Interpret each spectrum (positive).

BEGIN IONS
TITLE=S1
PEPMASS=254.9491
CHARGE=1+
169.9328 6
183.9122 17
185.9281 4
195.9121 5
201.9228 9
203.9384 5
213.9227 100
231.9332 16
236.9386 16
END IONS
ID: Likely inorganic or metal-containing ion. (p = 0.80). Elutes at 40 s.

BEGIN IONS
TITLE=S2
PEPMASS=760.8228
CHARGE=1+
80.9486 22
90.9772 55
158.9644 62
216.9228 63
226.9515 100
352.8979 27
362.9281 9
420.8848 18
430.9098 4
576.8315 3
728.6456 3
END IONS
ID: Reads as salt cluster ion (C10H10O20ClNa12+). (p = 0.74). Elutes at 61 s.

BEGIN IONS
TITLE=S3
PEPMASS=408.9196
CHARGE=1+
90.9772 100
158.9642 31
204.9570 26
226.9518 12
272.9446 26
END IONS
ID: Likely inorganic or metal-containing ion. (p = 0.80). Elutes at 62 s.

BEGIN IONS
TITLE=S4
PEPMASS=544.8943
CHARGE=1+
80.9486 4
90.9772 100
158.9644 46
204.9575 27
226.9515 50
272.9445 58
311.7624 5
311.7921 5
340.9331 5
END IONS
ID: Likely inorganic or metal-containing ion. (p = 0.80). Elutes at 62 s.

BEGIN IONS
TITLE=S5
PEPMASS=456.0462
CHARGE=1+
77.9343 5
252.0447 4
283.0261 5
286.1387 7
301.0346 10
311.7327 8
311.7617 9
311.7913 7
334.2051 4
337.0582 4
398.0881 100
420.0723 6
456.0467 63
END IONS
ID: Formula candidates: C20H16ClNNaO8+ (score 0.09, explains 52%). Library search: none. Elutes at 185 s.

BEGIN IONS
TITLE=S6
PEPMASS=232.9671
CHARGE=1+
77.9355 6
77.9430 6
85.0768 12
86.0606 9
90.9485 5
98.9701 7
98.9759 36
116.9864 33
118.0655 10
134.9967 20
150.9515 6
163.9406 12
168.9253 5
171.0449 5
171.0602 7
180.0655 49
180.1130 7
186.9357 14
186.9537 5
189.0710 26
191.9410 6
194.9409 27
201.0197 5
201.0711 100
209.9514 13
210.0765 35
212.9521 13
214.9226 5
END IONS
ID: Formula: undetermined. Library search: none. Elutes at 187 s.

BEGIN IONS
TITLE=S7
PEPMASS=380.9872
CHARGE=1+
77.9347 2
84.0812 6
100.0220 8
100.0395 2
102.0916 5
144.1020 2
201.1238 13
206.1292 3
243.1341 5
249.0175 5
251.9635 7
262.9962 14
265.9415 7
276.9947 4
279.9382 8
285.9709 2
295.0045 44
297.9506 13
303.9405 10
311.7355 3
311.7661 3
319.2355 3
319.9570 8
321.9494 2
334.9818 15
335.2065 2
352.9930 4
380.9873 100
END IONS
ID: Neutral losses: CH2O2 to 334.9818. Low-mass fragments fit 102.0916 C5H12NO+, 84.0812 C5H10N+. Formula candidates: C10H9N2O12S+ (score 0.40, explains 63%). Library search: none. Elutes at 271 s.

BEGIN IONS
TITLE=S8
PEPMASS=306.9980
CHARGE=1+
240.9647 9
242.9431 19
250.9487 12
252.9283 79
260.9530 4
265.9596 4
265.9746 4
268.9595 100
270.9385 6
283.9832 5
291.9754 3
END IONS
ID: Likely inorganic or metal-containing ion. (p = 0.80). Elutes at 315 s.

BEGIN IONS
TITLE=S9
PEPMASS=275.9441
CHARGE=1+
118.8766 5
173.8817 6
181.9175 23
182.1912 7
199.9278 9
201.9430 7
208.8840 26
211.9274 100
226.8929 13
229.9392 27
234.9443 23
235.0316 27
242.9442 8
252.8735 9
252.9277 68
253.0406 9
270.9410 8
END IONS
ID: Likely inorganic or metal-containing ion. (p = 0.65). Elutes at 315 s.

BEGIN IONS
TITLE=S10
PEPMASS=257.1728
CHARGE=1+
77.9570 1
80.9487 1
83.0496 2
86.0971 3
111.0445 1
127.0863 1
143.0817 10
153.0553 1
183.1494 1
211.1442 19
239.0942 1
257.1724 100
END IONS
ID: Low-mass fragments fit 86.0971 C5H12N+. Often a marker: 86.0971 (leucine or isoleucine immonium); isomers are possible. Formula: undetermined. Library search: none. Elutes at 382 s.

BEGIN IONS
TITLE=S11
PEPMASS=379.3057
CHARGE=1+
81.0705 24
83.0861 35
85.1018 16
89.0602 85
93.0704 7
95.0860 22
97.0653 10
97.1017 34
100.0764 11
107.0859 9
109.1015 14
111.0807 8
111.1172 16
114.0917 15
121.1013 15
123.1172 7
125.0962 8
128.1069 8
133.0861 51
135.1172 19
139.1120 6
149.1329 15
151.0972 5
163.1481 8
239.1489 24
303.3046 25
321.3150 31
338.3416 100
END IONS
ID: Ion formula probably C20H43O6+. Another ion of the same compound would help confirm this. (p = 0.72). Elutes at 478 s.
Fragment ions: 239.1489: C10H23O6+ | 163.1481: C12H19+ | 151.0972: C6H15O4+ | 149.1329: C11H17+ | 139.1120: C9H15O+ | 135.1172: C10H15+ | 133.0861: C6H13O3+ | 125.0962: C8H13O+ | 123.1172: C9H15+ | 121.1013: C9H13+ | 111.1172: C8H15+ | 111.0807: C7H11O+ | 109.1015: C8H13+ | 107.0859: C8H11+ | 97.1017: C7H13+ | 97.0653: C6H9O+ | 95.0860: C7H11+ | 93.0704: C7H9+ | 89.0602: C4H9O2+ | 85.1018: C6H13+ | 83.0861: C6H11+ | 81.0705: C6H9+

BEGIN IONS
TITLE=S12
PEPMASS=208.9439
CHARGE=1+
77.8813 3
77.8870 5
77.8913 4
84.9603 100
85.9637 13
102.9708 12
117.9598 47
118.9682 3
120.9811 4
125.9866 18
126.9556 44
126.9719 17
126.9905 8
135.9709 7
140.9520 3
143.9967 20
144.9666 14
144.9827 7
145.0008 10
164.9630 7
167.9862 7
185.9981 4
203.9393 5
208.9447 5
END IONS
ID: Likely inorganic or metal-containing ion. (p = 0.80). Elutes at 653 s.

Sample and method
MS platform: Q Exactive
This injection: run type: standard; material: siderophore standard mixture; dose: 100 uM iron; ph: 2
Project: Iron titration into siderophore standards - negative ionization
Keywords: siderophore, negative ionization mode, iron-binding, metal-binding
